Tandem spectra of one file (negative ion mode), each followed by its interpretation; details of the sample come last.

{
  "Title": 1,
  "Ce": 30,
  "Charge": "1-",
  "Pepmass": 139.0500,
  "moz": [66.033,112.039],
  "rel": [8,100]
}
Main product ions: 112.039 C5H6NO2-, 66.033 C4H4N-. C6H7N2O2-; most likely C6H8N2O2 as [M-H]-. No structure assigned. Observed at 106 s.

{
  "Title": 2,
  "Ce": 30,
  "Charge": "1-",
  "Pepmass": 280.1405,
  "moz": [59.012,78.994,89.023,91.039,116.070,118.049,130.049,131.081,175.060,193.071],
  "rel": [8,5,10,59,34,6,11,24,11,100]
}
By mass alone: 116.070 C5H10NO2-, 91.039 C3H7O3-, 89.023 C3H5O3-. Observed at 106 s.

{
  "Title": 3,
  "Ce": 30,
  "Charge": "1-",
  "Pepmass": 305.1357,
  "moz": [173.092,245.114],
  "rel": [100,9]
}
Losses from the precursor: C5H8O4 to 173.092. Observed at 105 s.

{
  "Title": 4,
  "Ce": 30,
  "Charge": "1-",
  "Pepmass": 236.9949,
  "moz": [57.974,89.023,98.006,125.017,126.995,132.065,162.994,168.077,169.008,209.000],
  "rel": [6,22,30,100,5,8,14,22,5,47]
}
Tentative formulas, best first: C9H5N2O4S- 0.16. Losses from the precursor: CO to 209.000, C2H2O3 to 162.994. Observed at 106 s.

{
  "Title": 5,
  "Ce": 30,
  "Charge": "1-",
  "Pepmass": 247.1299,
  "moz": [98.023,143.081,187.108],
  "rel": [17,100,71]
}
Best ion formula, uncertain: C10H19N2O5-. Another ion of the same compound would help confirm this. Observed at 107 s.

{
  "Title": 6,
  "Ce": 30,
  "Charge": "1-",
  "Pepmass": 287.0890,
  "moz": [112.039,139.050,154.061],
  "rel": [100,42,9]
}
Tentative formulas, best first: C11H15N2O7- 0.56. Under C11H15N2O7-: main product ions: 139.050 C6H7N2O2-, 112.039 C5H6NO2-. Observed at 106 s.

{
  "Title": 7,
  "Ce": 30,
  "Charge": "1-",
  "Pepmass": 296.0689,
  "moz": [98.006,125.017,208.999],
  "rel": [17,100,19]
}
Tentatively Ergothioneine, C[N+](C)(C)C(Cc1cnc([S-])[nH]1)C(=O)O (C9H15N3O2S, [M-H+HCOONa]-). Another ion of the same compound would help confirm this. Observed at 105 s.

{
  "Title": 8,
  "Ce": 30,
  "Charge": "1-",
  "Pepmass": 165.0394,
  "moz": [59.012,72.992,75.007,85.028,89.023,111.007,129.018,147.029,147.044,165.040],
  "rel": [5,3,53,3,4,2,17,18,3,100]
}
Assigned ions: 147.029 C5H7O5-, 129.018 C5H5O4-, 75.007 C2H3O3-. Likely Xylonic acid, O=C(O)C(O)C(O)C(O)CO (C5H10O6, [M-H]-). Observed at 107 s.
Possible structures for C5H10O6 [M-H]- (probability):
  Xylonic acid, O=C(O)C(O)C(O)C(O)CO: 77%
  other: 23%

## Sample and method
Sample origin: Mus musculus
Acquired on: Thermo Q Exactive Orbitrap
Sample metadata: treatment: sham surgery; method: negative mode; time: day 21 after surgery; material: kidney; strain: C57BL/6
Project: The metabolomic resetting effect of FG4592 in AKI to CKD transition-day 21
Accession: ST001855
